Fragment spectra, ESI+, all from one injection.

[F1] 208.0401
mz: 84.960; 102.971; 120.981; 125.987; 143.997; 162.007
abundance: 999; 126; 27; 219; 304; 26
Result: Reads as calcium adduct ion (CaC7H10N3O2+). Estimated probability 0.80. tR 459 s.

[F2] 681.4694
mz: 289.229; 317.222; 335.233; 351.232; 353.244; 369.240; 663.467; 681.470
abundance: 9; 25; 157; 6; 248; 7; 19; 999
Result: Formula candidates: C37H65N2O9+, score 0.46. tR 460 s.

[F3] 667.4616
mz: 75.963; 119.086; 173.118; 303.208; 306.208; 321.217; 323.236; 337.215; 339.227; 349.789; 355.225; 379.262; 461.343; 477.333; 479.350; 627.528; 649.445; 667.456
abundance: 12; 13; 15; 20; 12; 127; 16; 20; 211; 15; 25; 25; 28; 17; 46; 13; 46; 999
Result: Small ions: 173.118 C9H17O3+, 119.086 C9H11+. tR 460 s.

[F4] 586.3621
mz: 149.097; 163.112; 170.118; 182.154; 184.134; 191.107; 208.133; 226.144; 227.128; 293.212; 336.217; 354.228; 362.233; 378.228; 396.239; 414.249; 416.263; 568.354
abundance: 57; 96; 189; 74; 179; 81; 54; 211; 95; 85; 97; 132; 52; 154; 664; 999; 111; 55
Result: Small ions: 149.097 C10H13O+. tR 463 s.

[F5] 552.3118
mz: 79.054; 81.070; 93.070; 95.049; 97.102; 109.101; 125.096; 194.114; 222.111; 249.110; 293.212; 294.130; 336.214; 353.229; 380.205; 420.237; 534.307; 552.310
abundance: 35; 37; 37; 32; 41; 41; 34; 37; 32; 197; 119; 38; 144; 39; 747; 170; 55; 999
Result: Small ions: 109.101 C8H13+, 97.102 C7H13+, 81.070 C6H9+. tR 465 s.

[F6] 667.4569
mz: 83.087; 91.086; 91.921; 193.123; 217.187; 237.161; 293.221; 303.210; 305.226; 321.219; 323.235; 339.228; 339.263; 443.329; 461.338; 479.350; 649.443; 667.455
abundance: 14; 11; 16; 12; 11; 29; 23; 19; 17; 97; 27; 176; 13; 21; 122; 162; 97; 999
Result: Small ions: 91.086 C3H11N2O+. tR 467 s.

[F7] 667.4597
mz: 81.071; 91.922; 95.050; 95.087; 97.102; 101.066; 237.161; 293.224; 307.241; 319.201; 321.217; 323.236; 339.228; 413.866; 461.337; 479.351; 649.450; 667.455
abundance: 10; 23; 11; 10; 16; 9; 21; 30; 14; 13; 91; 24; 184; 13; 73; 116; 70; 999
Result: Precursor loses H2O to 649.450. Small ions: 97.102 C7H13+, 95.087 C7H11+, 95.050 C6H7O+, 81.071 C6H9+. tR 468 s.

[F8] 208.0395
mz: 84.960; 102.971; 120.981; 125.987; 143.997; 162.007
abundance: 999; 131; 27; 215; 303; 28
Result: Reads as calcium adduct ion (CaC7H10N3O2+). Estimated probability 0.80. tR 468 s.

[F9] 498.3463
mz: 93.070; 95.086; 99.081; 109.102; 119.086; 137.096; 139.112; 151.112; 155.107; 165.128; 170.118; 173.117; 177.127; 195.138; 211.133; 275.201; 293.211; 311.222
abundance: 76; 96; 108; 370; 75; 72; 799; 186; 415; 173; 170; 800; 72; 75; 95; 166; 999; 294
assignment: C7H9+; C7H11+; C6H11O+; C8H13+; C9H11+; C9H13O+; C9H15O+; C10H15O+; C9H15O2+; C11H17O+; C9H16NO2+; C9H17O3+; C12H17O+; -; C12H19O3+; C18H27O2+; C18H29O3+; C18H31O4+
Result: Tentative composition C27H48NO7+. Estimated probability 0.89. tR 470 s.

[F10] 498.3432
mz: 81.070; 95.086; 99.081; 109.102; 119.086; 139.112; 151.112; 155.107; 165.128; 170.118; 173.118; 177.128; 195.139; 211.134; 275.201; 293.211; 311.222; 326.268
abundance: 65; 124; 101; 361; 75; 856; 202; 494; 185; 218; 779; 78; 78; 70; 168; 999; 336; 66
assignment: C6H9+; C7H11+; C6H11O+; C8H13+; C9H11+; C9H15O+; C10H15O+; C9H15O2+; C11H17O+; C9H16NO2+; C9H17O3+; C12H17O+; C12H19O2+; C12H19O3+; C18H27O2+; C18H29O3+; C18H31O4+; -
Result: Tentative composition C27H48NO7+. Estimated probability 0.89. tR 470 s.

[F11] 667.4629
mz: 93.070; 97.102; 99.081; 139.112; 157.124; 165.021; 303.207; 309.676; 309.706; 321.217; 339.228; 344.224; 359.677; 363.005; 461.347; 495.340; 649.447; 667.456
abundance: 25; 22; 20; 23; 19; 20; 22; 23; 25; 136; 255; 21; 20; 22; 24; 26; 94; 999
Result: Small ions: 139.112 C9H15O+, 99.081 C6H11O+, 97.102 C7H13+, 93.070 C7H9+. tR 472 s.

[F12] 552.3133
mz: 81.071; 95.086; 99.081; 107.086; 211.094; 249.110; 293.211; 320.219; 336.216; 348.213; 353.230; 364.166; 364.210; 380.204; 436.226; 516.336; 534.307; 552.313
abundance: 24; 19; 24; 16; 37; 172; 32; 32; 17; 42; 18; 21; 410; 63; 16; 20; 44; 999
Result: Small ions: 99.081 C6H11O+, 81.071 C6H9+. tR 473 s.

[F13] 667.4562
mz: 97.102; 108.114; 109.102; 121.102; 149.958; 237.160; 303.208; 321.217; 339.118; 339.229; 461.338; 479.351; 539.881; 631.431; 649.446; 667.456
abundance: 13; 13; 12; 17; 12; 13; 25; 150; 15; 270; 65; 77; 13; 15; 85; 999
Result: Precursor loses H2O to 649.446. Small ions: 121.102 C9H13+. Formula candidates: C36H63N2O9+, score 0.17. tR 474 s.

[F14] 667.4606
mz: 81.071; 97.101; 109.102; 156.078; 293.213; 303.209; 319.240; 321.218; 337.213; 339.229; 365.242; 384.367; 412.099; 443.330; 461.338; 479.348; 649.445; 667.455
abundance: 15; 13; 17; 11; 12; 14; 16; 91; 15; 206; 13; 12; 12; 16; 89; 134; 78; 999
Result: Small ions: 109.102 C8H13+, 97.101 C7H13+, 81.071 C6H9+. tR 475 s.

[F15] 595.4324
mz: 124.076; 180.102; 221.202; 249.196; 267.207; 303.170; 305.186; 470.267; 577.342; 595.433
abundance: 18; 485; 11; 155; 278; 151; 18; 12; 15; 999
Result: Formula candidates: C33H59N2O7+, score 0.86. If right, neutral C33H58N2O7, [M+H]+. If C33H59N2O7+: main product ions: 303.170 C17H23N2O3+, 267.207 C15H27N2O2+, 249.196 C15H25N2O+, 180.102 C10H14NO2+. tR 476 s.

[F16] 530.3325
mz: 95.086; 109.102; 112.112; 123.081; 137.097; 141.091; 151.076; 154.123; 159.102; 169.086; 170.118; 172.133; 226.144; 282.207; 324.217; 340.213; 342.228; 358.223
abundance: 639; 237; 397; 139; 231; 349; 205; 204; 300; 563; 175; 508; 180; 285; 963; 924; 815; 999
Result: Formula candidates: C27H48NO9+, score 0.79. If C27H48NO9+: fragment formulas: 358.223 C18H32NO6+, 342.228 C18H32NO5+, 340.213 C18H30NO5+, 324.217 C18H30NO4+, 282.207 C16H28NO3+, 172.133 C9H18NO2+, 170.118 C9H16NO2+, 169.086 C9H13O3+, 159.102 C8H15O3+, 154.123 C9H16NO+, 151.076 C9H11O2+, 141.091 C8H13O2+, 137.097 C9H13O+, 123.081 C8H11O+, 109.102 C8H13+, 95.086 C7H11+. tR 478 s.

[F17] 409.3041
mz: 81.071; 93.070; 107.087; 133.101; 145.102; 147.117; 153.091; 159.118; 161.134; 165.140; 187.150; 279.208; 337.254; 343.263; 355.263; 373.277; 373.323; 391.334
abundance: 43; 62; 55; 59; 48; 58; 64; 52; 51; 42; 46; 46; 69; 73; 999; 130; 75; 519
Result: Small ions: 161.134 C12H17+, 159.118 C12H15+, 147.117 C11H15+, 133.101 C10H13+, 107.087 C8H11+, 93.070 C7H9+. tR 478 s.

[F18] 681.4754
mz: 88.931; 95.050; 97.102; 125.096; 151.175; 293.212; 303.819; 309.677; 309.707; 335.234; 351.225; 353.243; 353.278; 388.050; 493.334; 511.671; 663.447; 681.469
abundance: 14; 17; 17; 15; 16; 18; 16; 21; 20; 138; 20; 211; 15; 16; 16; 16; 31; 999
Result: Small ions: 97.102 C7H13+, 95.050 C6H7O+. tR 479 s.

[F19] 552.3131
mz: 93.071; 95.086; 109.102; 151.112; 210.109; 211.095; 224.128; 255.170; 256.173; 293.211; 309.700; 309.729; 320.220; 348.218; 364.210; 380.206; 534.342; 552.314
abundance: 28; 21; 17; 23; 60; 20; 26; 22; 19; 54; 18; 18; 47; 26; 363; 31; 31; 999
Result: Small ions: 95.086 C7H11+, 93.071 C7H9+. tR 479 s.

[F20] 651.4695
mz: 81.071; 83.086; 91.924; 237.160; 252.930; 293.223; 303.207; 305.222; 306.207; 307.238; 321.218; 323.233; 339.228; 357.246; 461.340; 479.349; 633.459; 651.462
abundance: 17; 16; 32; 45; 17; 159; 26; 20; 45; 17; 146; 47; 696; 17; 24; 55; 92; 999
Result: Precursor loses H2O to 633.459. Formula candidates: C35H63N4O7+, score 0.26. tR 481 s.

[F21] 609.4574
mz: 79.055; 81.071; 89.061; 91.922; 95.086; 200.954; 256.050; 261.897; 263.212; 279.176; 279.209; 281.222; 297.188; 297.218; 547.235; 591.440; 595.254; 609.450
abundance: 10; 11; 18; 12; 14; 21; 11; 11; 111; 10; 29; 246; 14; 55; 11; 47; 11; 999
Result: Small ions: 95.086 C7H11+, 89.061 C4H9O2+. tR 481 s.

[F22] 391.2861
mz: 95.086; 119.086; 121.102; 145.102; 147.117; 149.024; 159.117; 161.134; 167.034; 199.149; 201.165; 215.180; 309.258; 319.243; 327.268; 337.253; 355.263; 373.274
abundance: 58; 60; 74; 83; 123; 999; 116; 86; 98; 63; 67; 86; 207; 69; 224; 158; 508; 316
assignment: C7H11+; C9H11+; C9H13+; C11H13+; C11H15+; C8H5O3+; C12H15+; C12H17+; C8H7O4+; C15H19+; C15H21+; C16H23+; C23H33+ (CH6O4 lost); C24H31+ (H8O4 lost); C23H35O+ (CH2O2 + H2O lost); C24H33O+ (3 H2O lost); C24H35O2+ (2 H2O lost); C24H37O3+ (H2O lost)
Result: Likely 12-Ketolithocholic acid, CC(CCC(=O)O)C1CCC2C3CCC4CC(O)CCC4(C)C3CC(=O)C12C or a close isomer (C24H38O4, [M+H]+). Class: Steroids and steroid derivatives. Estimated probability 0.77. tR 483 s.
Ranked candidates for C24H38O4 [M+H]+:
- 12-Ketolithocholic acid, CC(CCC(=O)O)C1CCC2C3CCC4CC(O)CCC4(C)C3CC(=O)C12C (0.29)
- 3beta-Hydroxy-11-oxo-5beta-cholan-24-oic Acid, CC(CCC(=O)O)C1CCC2C3CCC4CC(O)CCC4(C)C3C(=O)CC12C (0.12)
- 3alpha,7beta-Dihydroxy-5beta-chol-22-en-24-oic Acid, CC(C=CC(=O)O)C1CCC2C3C(O)CC4CC(O)CCC4(C)C3CCC12C (0.06)
- 7beta-Hydroxy-12-oxo-5beta-cholan-24-oic Acid, CC(CCC(=O)O)C1CCC2C3C(O)CC4CCCCC4(C)C3CC(=O)C12C (0.05)
- other (0.48)

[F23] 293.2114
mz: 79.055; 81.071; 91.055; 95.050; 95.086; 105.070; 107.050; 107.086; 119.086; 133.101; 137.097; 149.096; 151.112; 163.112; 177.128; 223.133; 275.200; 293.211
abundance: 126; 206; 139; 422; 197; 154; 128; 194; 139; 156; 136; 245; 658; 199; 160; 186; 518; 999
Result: Small ions: 137.097 C9H13O+, 133.101 C10H13+, 119.086 C9H11+, 107.086 C8H11+, 107.050 C7H7O+, 105.070 C8H9+, 95.086 C7H11+, 95.050 C6H7O+, 91.055 C7H7+, 81.071 C6H9+, 79.055 C6H7+. Often a marker: 91.055 (benzyl or tropylium); isomers are possible. tR 483 s.

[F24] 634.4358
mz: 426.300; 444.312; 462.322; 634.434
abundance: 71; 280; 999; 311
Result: Formula candidates: C33H64NO8S+, score 0.19. tR 484 s.

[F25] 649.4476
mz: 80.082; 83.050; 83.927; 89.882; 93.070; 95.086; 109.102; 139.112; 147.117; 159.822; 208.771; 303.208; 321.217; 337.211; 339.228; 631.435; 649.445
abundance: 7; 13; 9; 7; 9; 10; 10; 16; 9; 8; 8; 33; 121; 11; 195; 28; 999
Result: Small ions: 109.102 C8H13+, 95.086 C7H11+, 83.050 C5H7O+. tR 485 s.

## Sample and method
Species: Mus musculus
MS platform: Q Exactive
Method: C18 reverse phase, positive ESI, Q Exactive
Extract: methanol-water (4:1)
Treatment: iron-enriched diet (0.6% Fe)
Health: healthy
Material: feces
Time: day 75
Title: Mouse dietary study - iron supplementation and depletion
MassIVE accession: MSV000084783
